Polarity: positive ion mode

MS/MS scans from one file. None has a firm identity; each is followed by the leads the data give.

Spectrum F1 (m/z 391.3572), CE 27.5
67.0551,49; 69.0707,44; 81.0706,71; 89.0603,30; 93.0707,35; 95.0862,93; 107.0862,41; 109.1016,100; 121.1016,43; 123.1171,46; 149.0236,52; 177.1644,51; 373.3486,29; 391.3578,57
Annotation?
Likely formula C26H46O2 ([M+H]+, ion C26H47O2+). Class: Fatty Acyls.
Annotated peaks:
- 67.0551: C5H7+
- 69.0707: C5H9+
- 81.0706: C6H9+
- 93.0707: C7H9+
- 95.0862: C7H11+
- 107.0862: C8H11+
- 109.1016: C8H13+
- 121.1016: C9H13+
- 123.1171: C9H15+
- 177.1644: C13H21+
- 373.3486: C26H45O+ (loss of H2O)
- 391.3578: precursor

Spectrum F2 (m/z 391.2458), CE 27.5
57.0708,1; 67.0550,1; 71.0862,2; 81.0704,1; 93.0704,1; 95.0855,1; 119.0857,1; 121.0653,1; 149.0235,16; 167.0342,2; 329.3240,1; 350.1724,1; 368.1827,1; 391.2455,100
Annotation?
Best ion formula, uncertain: C21H36NaO5+. This spectrum alone may not be enough to confirm it.
Annotated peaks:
- 57.0708: C4H9+
- 67.0550: C5H7+
- 71.0862: C5H11+
- 81.0704: C6H9+
- 93.0704: C7H9+
- 95.0855: C7H11+
- 119.0857: C9H11+
- 121.0653: C8H9O+
- 149.0235: C8H5O3+
- 167.0342: C8H7O4+
- 391.2455: precursor

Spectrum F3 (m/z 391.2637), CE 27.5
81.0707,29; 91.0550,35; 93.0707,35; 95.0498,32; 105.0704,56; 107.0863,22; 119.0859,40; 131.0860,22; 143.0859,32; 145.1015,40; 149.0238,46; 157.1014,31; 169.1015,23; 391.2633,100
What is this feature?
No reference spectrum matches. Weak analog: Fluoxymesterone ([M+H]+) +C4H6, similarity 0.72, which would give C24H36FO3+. No confident formula. Fragments with one fitting formula: 169.1015 C13H13+, 157.1014 C12H13+, 145.1015 C11H13+, 143.0859 C11H11+, 131.0860 C10H11+, 119.0859 C9H11+, 107.0863 C8H11+, 105.0704 C8H9+, 95.0498 C6H7O+, 93.0707 C7H9+, 91.0550 C7H7+. Commonly read as 91.0550 (benzyl or tropylium), though other structures fit.

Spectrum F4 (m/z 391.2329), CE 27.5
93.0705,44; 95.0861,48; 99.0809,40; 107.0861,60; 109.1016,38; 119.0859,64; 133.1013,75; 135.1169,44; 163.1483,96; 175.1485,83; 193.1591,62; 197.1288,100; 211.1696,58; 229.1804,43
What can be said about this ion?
Likely formula C19H34O8 ([M+H]+, ion C19H35O8+).
Annotated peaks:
- 93.0705: C7H9+
- 95.0861: C7H11+
- 99.0809: C6H11O+
- 107.0861: C8H11+
- 109.1016: C8H13+
- 119.0859: C9H11+
- 133.1013: C10H13+
- 135.1169: C10H15+
- 163.1483: C12H19+
- 175.1485: C13H19+
- 193.1591: C13H21O+
- 211.1696: C13H23O2+
- 229.1804: C13H25O3+

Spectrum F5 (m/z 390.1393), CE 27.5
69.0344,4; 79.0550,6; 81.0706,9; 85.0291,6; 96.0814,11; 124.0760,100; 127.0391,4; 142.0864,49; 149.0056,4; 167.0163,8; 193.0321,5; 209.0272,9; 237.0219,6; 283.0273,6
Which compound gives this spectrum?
Likely formula C16H23NO10 ([M+H]+, ion C16H24NO10+).
Annotated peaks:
- 69.0344: C4H5O+
- 79.0550: C6H7+
- 81.0706: C6H9+
- 85.0291: C4H5O2+
- 96.0814: C6H10N+
- 124.0760: C7H10NO+
- 127.0391: C6H7O3+
- 142.0864: C7H12NO2+

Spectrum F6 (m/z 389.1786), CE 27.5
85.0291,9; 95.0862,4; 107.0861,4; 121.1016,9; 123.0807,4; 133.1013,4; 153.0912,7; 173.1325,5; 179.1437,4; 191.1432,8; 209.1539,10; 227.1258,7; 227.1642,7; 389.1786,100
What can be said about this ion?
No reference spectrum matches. No confident formula. Precursor loses C6H10O5 to 227.1258. Fragments with one fitting formula: 173.1325 C13H17+, 133.1013 C10H13+, 123.0807 C8H11O+, 121.1016 C9H13+, 107.0861 C8H11+, 95.0862 C7H11+, 85.0291 C4H5O2+.

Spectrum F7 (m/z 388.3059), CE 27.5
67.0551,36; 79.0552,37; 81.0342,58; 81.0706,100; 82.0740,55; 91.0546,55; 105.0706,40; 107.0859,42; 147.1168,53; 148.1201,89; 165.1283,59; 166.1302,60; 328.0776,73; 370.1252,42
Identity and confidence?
Best ion formula, uncertain: C21H42NO5+.
Annotated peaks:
- 67.0551: C5H7+
- 79.0552: C6H7+
- 81.0342: C5H5O+
- 81.0706: C6H9+
- 91.0546: C7H7+
- 105.0706: C8H9+
- 107.0859: C8H11+
- 147.1168: C11H15+
- 165.1283: C11H17O+

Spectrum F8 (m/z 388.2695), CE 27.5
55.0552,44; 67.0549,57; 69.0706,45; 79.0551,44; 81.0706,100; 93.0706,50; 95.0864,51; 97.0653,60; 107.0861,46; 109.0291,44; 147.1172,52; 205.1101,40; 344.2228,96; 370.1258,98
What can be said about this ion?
Best ion formula, uncertain: C20H38NO6+.
Annotated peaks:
- 55.0552: C4H7+
- 67.0549: C5H7+
- 69.0706: C5H9+
- 79.0551: C6H7+
- 81.0706: C6H9+
- 93.0706: C7H9+
- 95.0864: C7H11+
- 97.0653: C6H9O+
- 107.0861: C8H11+
- 109.0291: C6H5O2+
- 147.1172: C11H15+
- 205.1101: C12H15NO2+•

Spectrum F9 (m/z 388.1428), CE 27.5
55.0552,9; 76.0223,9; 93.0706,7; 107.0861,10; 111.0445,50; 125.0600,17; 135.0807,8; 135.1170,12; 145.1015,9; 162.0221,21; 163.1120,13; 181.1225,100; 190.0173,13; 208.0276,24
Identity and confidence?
Best ion formula, uncertain: C17H26NO7S+.
Annotated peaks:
- 55.0552: C4H7+
- 76.0223: C2H6NS+
- 93.0706: C7H9+
- 107.0861: C8H11+
- 111.0445: C6H7O2+
- 125.0600: C7H9O2+
- 135.0807: C9H11O+
- 135.1170: C10H15+
- 145.1015: C11H13+
- 162.0221: C5H8NO3S+
- 163.1120: C11H15O+
- 181.1225: C11H17O2+
- 190.0173: C6H8NO4S+
- 208.0276: C6H10NO5S+

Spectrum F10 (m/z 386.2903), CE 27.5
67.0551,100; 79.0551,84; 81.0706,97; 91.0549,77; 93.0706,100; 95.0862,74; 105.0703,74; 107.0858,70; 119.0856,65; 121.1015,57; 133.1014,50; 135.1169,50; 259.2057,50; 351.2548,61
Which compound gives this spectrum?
Tentatively the lipid MG 18:3;O (C21H36O5, [M+NH4]+).
Annotated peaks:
- 67.0551: C5H7+
- 79.0551: C6H7+
- 81.0706: C6H9+
- 91.0549: C7H7+
- 93.0706: C7H9+
- 95.0862: C7H11+
- 105.0703: C8H9+
- 107.0858: C8H11+
- 119.0856: C9H11+
- 121.1015: C9H13+
- 133.1014: C10H13+
- 135.1169: C10H15+
- 259.2057: C18H27O+
- 351.2548: C21H35O4+ (loss of H2O + NH3)

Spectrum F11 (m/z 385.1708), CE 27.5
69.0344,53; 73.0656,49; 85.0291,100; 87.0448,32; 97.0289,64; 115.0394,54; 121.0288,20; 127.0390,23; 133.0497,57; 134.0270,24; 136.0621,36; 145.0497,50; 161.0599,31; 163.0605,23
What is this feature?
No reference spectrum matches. No confident formula. Fragments with one fitting formula: 163.0605 C6H11O5+, 136.0621 C5H6N5+, 133.0497 C5H9O4+, 127.0390 C6H7O3+, 115.0394 C5H7O3+, 97.0289 C5H5O2+, 87.0448 C4H7O2+, 85.0291 C4H5O2+. Commonly read as 163.0605 (hexose oxonium), 136.0621 (protonated adenine), though other structures fit.

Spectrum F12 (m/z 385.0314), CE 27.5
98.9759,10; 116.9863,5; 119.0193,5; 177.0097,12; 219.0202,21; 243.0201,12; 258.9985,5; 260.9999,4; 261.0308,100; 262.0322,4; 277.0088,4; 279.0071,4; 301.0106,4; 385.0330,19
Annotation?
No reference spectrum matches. Ranked ion formulas (unconfirmed): C9H15N4O9P2+ 0.39.

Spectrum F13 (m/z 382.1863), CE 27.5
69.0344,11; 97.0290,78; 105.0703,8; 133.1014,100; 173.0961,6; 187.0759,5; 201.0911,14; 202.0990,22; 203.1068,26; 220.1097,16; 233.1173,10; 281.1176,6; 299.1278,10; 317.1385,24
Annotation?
Best ion formula, uncertain: C19H28NO7+.
Annotated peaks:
- 69.0344: C4H5O+
- 97.0290: C5H5O2+
- 105.0703: C8H9+
- 133.1014: C10H13+
- 173.0961: C12H13O+
- 187.0759: C12H11O2+
- 201.0911: C13H13O2+
- 202.0990: C13H14O2+•
- 203.1068: C13H15O2+
- 220.1097: C13H16O3+•
- 233.1173: C14H17O3+
- 281.1176: C18H17O3+
- 299.1278: C18H19O4+ (loss of CH9NO3)
- 317.1385: C18H21O5+ (loss of CH7NO2)

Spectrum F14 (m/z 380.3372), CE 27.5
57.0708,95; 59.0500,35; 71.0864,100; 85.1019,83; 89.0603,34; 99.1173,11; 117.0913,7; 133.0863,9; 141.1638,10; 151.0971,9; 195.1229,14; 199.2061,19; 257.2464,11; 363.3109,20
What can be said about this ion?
Tentatively 3,6,9,12-Tetraoxatetracosan-1-ol, CCCCCCCCCCCCOCCOCCOCCOCCO or a related isomer (C20H42O5, [M+NH4]+). Class: Organooxygen compounds.
Annotated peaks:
- 57.0708: C4H9+
- 59.0500: C3H7O+
- 71.0864: C5H11+
- 85.1019: C6H13+
- 99.1173: C7H15+
- 117.0913: C6H13O2+
- 141.1638: C10H21+
- 151.0971: C6H15O4+
- 195.1229: C8H19O5+
- 199.2061: C13H27O+
- 363.3109: C20H43O5+ (loss of NH3)
Structure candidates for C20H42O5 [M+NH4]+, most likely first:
- 3,6,9,12-Tetraoxatetracosan-1-ol, CCCCCCCCCCCCOCCOCCOCCOCCO: 0.53
- 2-[2-[2-[2-(3-methylundecoxy)ethoxy]ethoxy]ethoxy]ethanol, CCCCCCCCC(C)CCOCCOCCOCCOCCO: 0.12
- 2-[2-[2-[2-(4-methylundecoxy)ethoxy]ethoxy]ethoxy]ethanol, CCCCCCCC(C)CCCOCCOCCOCCOCCO: 0.03
- something else: 0.32

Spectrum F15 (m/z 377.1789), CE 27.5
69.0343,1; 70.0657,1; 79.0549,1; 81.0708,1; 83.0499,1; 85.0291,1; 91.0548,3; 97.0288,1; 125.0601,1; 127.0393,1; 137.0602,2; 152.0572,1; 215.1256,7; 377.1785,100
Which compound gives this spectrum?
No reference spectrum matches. No confident formula. Precursor loses C6H10O5 to 215.1256. Fragments with one fitting formula: 137.0602 C8H9O2+, 127.0393 C6H7O3+, 125.0601 C7H9O2+, 97.0288 C5H5O2+, 91.0548 C7H7+, 85.0291 C4H5O2+, 83.0499 C5H7O+, 79.0549 C6H7+, 70.0657 C4H8N+. Commonly read as 91.0548 (benzyl or tropylium), 70.0657 (proline immonium), though other structures fit.

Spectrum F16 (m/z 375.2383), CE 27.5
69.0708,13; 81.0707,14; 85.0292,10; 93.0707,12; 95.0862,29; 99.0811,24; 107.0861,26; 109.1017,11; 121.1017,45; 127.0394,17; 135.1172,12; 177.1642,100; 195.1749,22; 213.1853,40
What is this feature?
Tentatively Tsangane L 3-glucoside, CC1=C(CCC(C)O)C(C)(C)CC(OC2OC(CO)C(O)C(O)C2O)C1 or a related isomer (C19H34O7, [M+H]+). Class: Prenol lipids.
Annotated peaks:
- 69.0708: C5H9+
- 81.0707: C6H9+
- 85.0292: C4H5O2+
- 93.0707: C7H9+
- 95.0862: C7H11+
- 99.0811: C6H11O+
- 107.0861: C8H11+
- 109.1017: C8H13+
- 121.1017: C9H13+
- 127.0394: C6H7O3+
- 135.1172: C10H15+
- 177.1642: C13H21+
- 195.1749: C13H23O+
- 213.1853: C13H25O2+
Structure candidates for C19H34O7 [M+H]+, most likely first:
- Tsangane L 3-glucoside, CC1=C(CCC(C)O)C(C)(C)CC(OC2OC(CO)C(O)C(O)C2O)C1: 0.32
- CC1=C(CCC(C)OC2OC(CO)C(O)C(O)C2O)C(C)(C)CC(O)C1: 0.12
- something else: 0.56

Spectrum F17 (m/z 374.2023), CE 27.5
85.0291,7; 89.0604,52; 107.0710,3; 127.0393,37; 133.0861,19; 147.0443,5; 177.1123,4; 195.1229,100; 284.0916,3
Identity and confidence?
Tentatively OCCOCCOCCOCCOC1OC(CO)C(O)C(O)C1O or a related isomer (C14H28O10, [M+NH4]+). Class: Organooxygen compounds.
Annotated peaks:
- 85.0291: C4H5O2+
- 89.0604: C4H9O2+
- 127.0393: C6H7O3+
- 133.0861: C6H13O3+
- 147.0443: C9H7O2+
- 177.1123: C8H17O4+
- 195.1229: C8H19O5+
Structure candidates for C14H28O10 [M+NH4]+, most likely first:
- OCCOCCOCCOCCOC1OC(CO)C(O)C(O)C1O: 0.67
- something else: 0.33

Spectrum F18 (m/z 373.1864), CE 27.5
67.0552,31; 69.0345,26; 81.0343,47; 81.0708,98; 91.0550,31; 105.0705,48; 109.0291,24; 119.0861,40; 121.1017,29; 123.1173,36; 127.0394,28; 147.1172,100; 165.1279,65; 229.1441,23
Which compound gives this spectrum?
Best ion formula, uncertain: C18H29O8+.
Annotated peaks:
- 67.0552: C5H7+
- 69.0345: C4H5O+
- 81.0343: C5H5O+
- 81.0708: C6H9+
- 91.0550: C7H7+
- 105.0705: C8H9+
- 109.0291: C6H5O2+
- 119.0861: C9H11+
- 121.1017: C9H13+
- 123.1173: C9H15+
- 127.0394: C6H7O3+
- 147.1172: C11H15+
- 165.1279: C11H17O+
- 229.1441: C12H21O4+

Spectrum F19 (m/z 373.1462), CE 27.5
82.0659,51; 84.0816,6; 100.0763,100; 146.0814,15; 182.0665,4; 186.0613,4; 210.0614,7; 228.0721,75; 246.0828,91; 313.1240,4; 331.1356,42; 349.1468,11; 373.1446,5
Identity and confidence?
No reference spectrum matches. No confident formula. Precursor loses C2H2O to 331.1356. Fragments with one fitting formula: 146.0814 C6H12NO3+, 100.0763 C5H10NO+.

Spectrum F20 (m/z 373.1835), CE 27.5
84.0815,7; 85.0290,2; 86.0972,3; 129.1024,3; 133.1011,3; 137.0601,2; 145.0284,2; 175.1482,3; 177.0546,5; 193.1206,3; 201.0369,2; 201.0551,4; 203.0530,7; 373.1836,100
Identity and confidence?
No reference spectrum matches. No confident formula. Precursor loses C6H12O6 to 193.1206. Fragments with one fitting formula: 137.0601 C8H9O2+, 133.1011 C10H13+, 129.1024 C6H13N2O+, 86.0972 C5H12N+, 85.0290 C4H5O2+, 84.0815 C5H10N+. Commonly read as 86.0972 (leucine or isoleucine immonium), 84.0815 (lysine or pipecolate immonium), though other structures fit.

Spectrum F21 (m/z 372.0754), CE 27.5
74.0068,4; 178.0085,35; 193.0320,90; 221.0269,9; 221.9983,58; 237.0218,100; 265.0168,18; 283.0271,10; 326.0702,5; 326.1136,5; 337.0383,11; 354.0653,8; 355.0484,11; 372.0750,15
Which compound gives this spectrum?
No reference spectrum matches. Ranked ion formulas (unconfirmed): C15H18NO8S+ 0.90. The first would be C15H17NO8S as [M+H]+. If C15H18NO8S+: assigned ions: 355.0484 C15H15O8S+, 354.0653 C15H16NO7S+, 337.0383 C15H13O7S+, 326.0702 C14H16NO6S+, 283.0271 C12H11O6S+, 265.0168 C12H9O5S+, 237.0218 C11H9O4S+, 221.0269 C11H9O3S+, 193.0320 C10H9O2S+, 74.0068 C2H4NS+. Precursor loses NH3 to 355.0484, H2O + NH3 to 337.0383.

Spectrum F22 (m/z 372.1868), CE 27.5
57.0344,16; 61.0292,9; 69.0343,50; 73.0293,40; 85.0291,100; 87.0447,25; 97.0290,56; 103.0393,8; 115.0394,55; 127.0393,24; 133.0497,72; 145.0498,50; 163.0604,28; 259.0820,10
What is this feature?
Tentatively CCCOC1OC(COC2OCC(O)C(O)C2O)C(O)C(O)C1O or a related isomer (C14H26O10, [M+NH4]+). Class: Organooxygen compounds.
Annotated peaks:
- 57.0344: C3H5O+
- 61.0292: C2H5O2+
- 69.0343: C4H5O+
- 73.0293: C3H5O2+
- 85.0291: C4H5O2+
- 87.0447: C4H7O2+
- 97.0290: C5H5O2+
- 103.0393: C4H7O3+
- 115.0394: C5H7O3+
- 127.0393: C6H7O3+
- 133.0497: C5H9O4+
- 145.0498: C6H9O4+
- 163.0604: C6H11O5+
- 259.0820: C11H15O7+
Structure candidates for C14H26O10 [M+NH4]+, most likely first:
- CCCOC1OC(COC2OCC(O)C(O)C2O)C(O)C(O)C1O: 0.25
- CC(C)OC1OC(COC2OCC(O)C(O)C2O)C(O)C(O)C1O: 0.04
- something else: 0.71

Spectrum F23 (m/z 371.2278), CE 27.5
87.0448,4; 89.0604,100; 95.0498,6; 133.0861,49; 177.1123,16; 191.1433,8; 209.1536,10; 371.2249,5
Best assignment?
Likely Octaethylene glycol, OCCOCCOCCOCCOCCOCCOCCOCCO (C16H34O9, [M+H]+). Class: Organooxygen compounds.
Annotated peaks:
- 87.0448: C4H7O2+
- 89.0604: C4H9O2+ (piece *CCOCCO)
- 95.0498: C6H7O+
- 133.0861: C6H13O3+ (piece *CCOCCOCCO)
- 177.1123: C8H17O4+ (piece *CCOCCOCCOCCO)
- 191.1433: C13H19O+
- 209.1536: C13H21O2+
- 371.2249: precursor
Structure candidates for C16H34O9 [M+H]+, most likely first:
- Octaethylene glycol, OCCOCCOCCOCCOCCOCCOCCOCCO: 0.89
- something else: 0.11

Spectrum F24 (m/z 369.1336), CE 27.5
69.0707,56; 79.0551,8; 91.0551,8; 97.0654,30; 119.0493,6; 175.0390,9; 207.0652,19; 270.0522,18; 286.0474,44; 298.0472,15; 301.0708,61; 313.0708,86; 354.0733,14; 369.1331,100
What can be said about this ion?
Tentatively COc1c(O)cc(-c2coc3cc(O)cc(O)c3c2=O)cc1CC=C(C)C or a related isomer (C21H20O6, [M+H]+). Class: Isoflavonoids.
Annotated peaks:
- 69.0707: C5H9+
- 79.0551: C6H7+
- 91.0551: C7H7+
- 97.0654: C6H9O+
- 119.0493: C8H7O+
- 175.0390: C10H7O3+
- 207.0652: C11H11O4+
- 270.0522: C15H10O5+•
- 286.0474: C15H10O6+•
- 298.0472: C16H10O6+•
- 301.0708: C16H13O6+ (loss of C5H8)
- 313.0708: C17H13O6+ (loss of C4H8)
- 369.1331: precursor

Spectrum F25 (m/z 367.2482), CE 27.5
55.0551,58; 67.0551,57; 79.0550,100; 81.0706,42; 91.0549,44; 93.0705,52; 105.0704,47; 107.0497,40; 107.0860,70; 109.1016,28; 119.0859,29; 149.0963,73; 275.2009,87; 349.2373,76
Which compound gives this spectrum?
Tentatively the lipid MG 18:4;O (C21H34O5, [M+H]+).
Annotated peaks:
- 55.0551: C4H7+
- 67.0551: C5H7+
- 79.0550: C6H7+
- 81.0706: C6H9+
- 91.0549: C7H7+
- 93.0705: C7H9+
- 105.0704: C8H9+
- 107.0497: C7H7O+
- 107.0860: C8H11+
- 109.1016: C8H13+
- 119.0859: C9H11+
- 149.0963: C10H13O+
- 275.2009: C18H27O2+ (loss of C3H8O3)
- 349.2373: C21H33O4+ (loss of H2O)

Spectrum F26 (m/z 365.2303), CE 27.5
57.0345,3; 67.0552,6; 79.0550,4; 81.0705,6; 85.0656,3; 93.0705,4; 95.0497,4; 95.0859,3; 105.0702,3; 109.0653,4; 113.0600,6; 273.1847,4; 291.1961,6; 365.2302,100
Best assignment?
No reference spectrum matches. No confident formula. Fragments with one fitting formula: 113.0600 C6H9O2+, 109.0653 C7H9O+, 105.0702 C8H9+, 95.0859 C7H11+, 95.0497 C6H7O+, 93.0705 C7H9+, 85.0656 C5H9O+, 81.0705 C6H9+.

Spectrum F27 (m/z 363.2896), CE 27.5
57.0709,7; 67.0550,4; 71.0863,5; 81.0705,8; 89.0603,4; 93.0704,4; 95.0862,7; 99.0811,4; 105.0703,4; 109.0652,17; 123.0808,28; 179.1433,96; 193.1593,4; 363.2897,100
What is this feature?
Tentatively methyl 11-(3,4-dimethyl-5-pentylfuran-2-yl)undec-10-enoate, CCCCCc1oc(C=CCCCCCCCCC(=O)OC)c(C)c1C or a related isomer (C23H38O3, [M+H]+). Class: Fatty Acyls.
Annotated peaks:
- 57.0709: C4H9+
- 67.0550: C5H7+
- 71.0863: C5H11+
- 81.0705: C6H9+
- 93.0704: C7H9+
- 95.0862: C7H11+
- 109.0652: C7H9O+
- 123.0808: C8H11O+
- 179.1433: C12H19O+
- 193.1593: C13H21O+
- 363.2897: precursor
Structure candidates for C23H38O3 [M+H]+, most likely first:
- methyl 11-(3,4-dimethyl-5-pentylfuran-2-yl)undec-10-enoate, CCCCCc1oc(C=CCCCCCCCCC(=O)OC)c(C)c1C: 0.57
- something else: 0.43

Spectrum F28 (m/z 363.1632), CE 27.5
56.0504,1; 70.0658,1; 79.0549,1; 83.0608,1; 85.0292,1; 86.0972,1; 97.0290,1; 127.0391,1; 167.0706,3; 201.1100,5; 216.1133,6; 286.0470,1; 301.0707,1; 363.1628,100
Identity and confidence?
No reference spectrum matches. No confident formula. Precursor loses C6H10O5 to 201.1100. Fragments with one fitting formula: 127.0391 C6H7O3+, 97.0290 C5H5O2+, 85.0292 C4H5O2+, 83.0608 C4H7N2+, 79.0549 C6H7+, 70.0658 C4H8N+. Commonly read as 70.0658 (proline immonium), though other structures fit.

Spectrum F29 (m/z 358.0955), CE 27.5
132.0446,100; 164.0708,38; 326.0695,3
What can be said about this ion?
Likely COC(=O)Nc1ccccc1COc1ccn(-c2ccc(Cl)cc2)n1 (C18H16ClN3O3, [M+H]+).
Annotated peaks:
- 132.0446: C8H6NO+
- 164.0708: C9H10NO2+ (piece *Cc1ccccc1NC(=O)OC)
Structure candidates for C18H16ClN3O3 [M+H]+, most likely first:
- COC(=O)Nc1ccccc1COc1ccn(-c2ccc(Cl)cc2)n1: 0.74
- something else: 0.26
